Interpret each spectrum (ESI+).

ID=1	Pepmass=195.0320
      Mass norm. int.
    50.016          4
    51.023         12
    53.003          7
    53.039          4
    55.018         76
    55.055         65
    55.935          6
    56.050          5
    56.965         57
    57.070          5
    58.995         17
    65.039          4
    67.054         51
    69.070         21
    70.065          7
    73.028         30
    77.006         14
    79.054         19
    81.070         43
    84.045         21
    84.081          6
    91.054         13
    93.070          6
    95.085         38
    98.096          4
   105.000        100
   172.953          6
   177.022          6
Ion formula probably C6H11O5S+. Retention 1.5 min.
Peak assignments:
- 51.023 C4H3+
- 53.003 C3HO+
- 53.039 C4H5+
- 55.018 C3H3O+
- 55.055 C4H7+
- 57.070 C4H9+
- 58.995 C2H3S+
- 65.039 C5H5+
- 67.054 C5H7+
- 69.070 C5H9+
- 73.028 C3H5O2+
- 77.006 C2H5OS+
- 79.054 C6H7+
- 81.070 C6H9+
- 105.000 C3H5O2S+ loss of C3H6O3
- 177.022 C6H9O4S+ loss of H2O
Possible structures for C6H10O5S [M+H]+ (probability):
- 0.46 3-(2-carboxyethylsulfinyl)propanoic acid, O=C(O)CCS(=O)CCC(=O)O
- 0.54 other

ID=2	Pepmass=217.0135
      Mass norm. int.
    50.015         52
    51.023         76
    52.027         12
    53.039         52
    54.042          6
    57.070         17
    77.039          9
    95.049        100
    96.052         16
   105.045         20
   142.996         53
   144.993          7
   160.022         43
No confident formula. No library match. Retention 1.5 min.

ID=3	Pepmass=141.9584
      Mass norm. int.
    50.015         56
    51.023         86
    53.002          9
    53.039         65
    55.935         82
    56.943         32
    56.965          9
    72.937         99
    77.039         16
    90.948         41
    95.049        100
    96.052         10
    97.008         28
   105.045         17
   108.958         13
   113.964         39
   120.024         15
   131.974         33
Likely iron adduct ion: FeC3H4NO2+. Retention 1.5 min.

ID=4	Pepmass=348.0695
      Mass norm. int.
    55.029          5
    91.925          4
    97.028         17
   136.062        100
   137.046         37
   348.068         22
[M+H]+ of C10H14N5O7P, probably adenosine 5'-monophosphate, Nc1ncnc2c1ncn2C1OC(COP(=O)(O)O)C(O)C1O. Retention 1.5 min.
Peak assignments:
- 55.029 C2H3N2+
- 97.028 C5H5O2+
- 136.062 C5H6N5+ protonated adenine
- 137.046 C5H5N4O+
- 348.068 C10H15N5O7P+ precursor
Possible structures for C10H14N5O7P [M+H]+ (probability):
- 0.80 adenosine 5'-monophosphate, Nc1ncnc2c1ncn2C1OC(COP(=O)(O)O)C(O)C1O
- 0.03 3'-AMP, Nc1ncnc2c1ncn2C1OC(CO)C(OP(=O)(O)O)C1O
- 0.17 other

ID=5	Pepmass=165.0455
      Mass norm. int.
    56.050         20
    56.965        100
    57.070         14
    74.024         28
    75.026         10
Small ions: 74.024 C2H4NO2+. No confident formula. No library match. Retention 1.6 min.

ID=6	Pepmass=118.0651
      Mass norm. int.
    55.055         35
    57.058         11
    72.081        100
Ion formula C8H8N+; adduct and structure open. Some main peaks are unassigned, so the spectrum may be mixed. Retention 1.6 min.

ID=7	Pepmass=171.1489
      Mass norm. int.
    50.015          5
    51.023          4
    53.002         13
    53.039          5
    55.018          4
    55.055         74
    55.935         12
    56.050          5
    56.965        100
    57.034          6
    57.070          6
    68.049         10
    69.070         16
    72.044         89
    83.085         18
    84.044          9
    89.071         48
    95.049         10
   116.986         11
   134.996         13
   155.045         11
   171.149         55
Likely formula C9H18N2O ([M+H]+, ion C9H19N2O+). Retention 1.6 min.
Peak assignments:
- 51.023 C4H3+
- 53.002 C3HO+
- 53.039 C4H5+
- 55.018 C3H3O+
- 55.055 C4H7+
- 56.050 C3H6N+
- 57.034 C3H5O+
- 57.070 C4H9+
- 68.049 C4H6N+
- 69.070 C5H9+
- 72.044 C3H6NO+ loss of C6H13N
- 83.085 C6H11+ loss of C3H8N2O
- 84.044 C4H6NO+ loss of C5H13N
- 89.071 C3H9N2O+ loss of C6H10
- 171.149 C9H19N2O+ precursor
Possible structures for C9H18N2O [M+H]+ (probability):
- 0.29 3-Cyclohexyl-1,1-dimethylurea, CN(C)C(=O)NC1CCCCC1
- 0.03 N,N,4,4,6-pentamethyl-5,6-dihydro-1,3-oxazin-2-amine, CC1CC(C)(C)N=C(N(C)C)O1
- 0.68 other

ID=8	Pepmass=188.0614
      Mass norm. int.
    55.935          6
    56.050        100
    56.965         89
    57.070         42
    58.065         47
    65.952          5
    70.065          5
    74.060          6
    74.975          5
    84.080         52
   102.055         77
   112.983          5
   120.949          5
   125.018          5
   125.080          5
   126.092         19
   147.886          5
Small ions: 126.092 C7H12NO+. No confident formula. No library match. Retention 1.6 min.

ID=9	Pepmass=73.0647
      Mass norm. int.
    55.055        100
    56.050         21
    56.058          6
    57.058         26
Likely formula C4H8O ([M+H]+, ion C4H9O+). Retention 1.6 min.
Peak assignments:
- 55.055 C4H7+ loss of H2O
Possible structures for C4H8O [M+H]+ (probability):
- 0.34 2-methylpropanal, CC(C)C=O
- 0.11 Butanone, CCC(C)=O
- 0.55 other

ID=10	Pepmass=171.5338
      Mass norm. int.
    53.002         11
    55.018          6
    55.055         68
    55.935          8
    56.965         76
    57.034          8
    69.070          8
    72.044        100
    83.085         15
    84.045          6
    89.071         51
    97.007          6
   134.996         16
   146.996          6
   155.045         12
No confident formula. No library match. Retention 1.6 min.

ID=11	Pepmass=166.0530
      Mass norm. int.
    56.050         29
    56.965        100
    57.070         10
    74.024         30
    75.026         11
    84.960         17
Ion formula C5H12NO3S+; adduct and structure open. Some main peaks are unassigned, so the spectrum may be mixed. Retention 1.6 min.

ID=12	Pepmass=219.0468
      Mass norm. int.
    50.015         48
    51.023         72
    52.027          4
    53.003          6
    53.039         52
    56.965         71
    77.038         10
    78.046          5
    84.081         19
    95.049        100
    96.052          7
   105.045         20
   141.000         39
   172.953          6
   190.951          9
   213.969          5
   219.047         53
Mass differences fit C6H6 to 141.000. Small ions: 77.038 C6H5+, 53.039 C4H5+, 51.023 C4H3+. No confident formula. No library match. Retention 1.6 min.

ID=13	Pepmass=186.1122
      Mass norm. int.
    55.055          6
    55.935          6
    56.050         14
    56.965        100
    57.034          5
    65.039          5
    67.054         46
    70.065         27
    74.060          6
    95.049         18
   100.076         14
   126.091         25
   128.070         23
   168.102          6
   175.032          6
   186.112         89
Likely formula C9H15NO3 ([M+H]+, ion C9H16NO3+). A better scan would help confirm this. Retention 1.6 min.
Peak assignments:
- 55.055 C4H7+
- 56.050 C3H6N+
- 57.034 C3H5O+
- 65.039 C5H5+
- 67.054 C5H7+
- 70.065 C4H8N+
- 74.060 C3H8NO+
- 95.049 C6H7O+ loss of C3H9NO2
- 100.076 C5H10NO+ loss of C4H6O2
- 126.091 C7H12NO+ loss of C2H4O2
- 128.070 C6H10NO2+ loss of C3H6O
- 168.102 C9H14NO2+ loss of H2O
- 186.112 C9H16NO3+ precursor

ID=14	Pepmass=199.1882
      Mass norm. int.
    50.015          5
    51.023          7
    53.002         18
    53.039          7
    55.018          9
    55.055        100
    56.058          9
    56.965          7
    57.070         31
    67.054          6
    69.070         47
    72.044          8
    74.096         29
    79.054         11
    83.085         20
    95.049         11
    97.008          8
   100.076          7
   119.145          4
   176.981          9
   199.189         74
Small ions: 74.096 C4H12N+. No confident formula. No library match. Retention 1.6 min.

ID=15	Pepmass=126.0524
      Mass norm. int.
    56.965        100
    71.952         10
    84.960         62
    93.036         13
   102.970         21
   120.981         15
Likely inorganic or metal-containing ion. Retention 1.6 min.

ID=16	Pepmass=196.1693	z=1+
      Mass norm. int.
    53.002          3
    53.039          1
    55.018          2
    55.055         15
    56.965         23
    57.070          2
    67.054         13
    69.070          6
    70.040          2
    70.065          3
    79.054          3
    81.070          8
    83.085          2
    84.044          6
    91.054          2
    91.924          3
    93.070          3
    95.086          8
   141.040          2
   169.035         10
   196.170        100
Likely formula C12H21NO ([M+H]+, ion C12H22NO+). Retention 1.7 min.
Peak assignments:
- 53.002 C3HO+
- 53.039 C4H5+
- 55.018 C3H3O+
- 55.055 C4H7+
- 57.070 C4H9+
- 67.054 C5H7+
- 69.070 C5H9+
- 70.065 C4H8N+
- 79.054 C6H7+
- 81.070 C6H9+
- 83.085 C6H11+
- 84.044 C4H6NO+
- 91.054 C7H7+
- 93.070 C7H9+
- 95.086 C7H11+
- 196.170 C12H22NO+ precursor

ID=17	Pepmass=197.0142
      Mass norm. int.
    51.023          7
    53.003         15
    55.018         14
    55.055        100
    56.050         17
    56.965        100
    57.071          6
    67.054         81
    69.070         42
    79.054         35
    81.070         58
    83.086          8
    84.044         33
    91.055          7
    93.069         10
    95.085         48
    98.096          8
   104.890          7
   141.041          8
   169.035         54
No confident formula. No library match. Retention 1.7 min.

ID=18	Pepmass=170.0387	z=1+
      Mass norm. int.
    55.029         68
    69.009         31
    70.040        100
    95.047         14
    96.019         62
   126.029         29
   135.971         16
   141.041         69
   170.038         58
[M+H]+ of C5H4N4O3, probably Uric acid, O=c1[nH]c(=O)c2[nH]c(O)nc2[nH]1. What was isolated is the M+1 isotope of that ion. Retention 1.7 min.

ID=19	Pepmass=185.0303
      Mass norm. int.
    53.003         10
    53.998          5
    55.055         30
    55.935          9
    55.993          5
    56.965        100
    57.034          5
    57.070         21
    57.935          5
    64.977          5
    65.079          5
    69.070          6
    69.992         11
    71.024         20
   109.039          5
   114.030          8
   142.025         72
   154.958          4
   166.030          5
Likely formula C5H4N4O4 ([M+H]+, ion C5H5N4O4+). Retention 1.7 min.

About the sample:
Organism: Homo sapiens
Instrument: Q Exactive
Run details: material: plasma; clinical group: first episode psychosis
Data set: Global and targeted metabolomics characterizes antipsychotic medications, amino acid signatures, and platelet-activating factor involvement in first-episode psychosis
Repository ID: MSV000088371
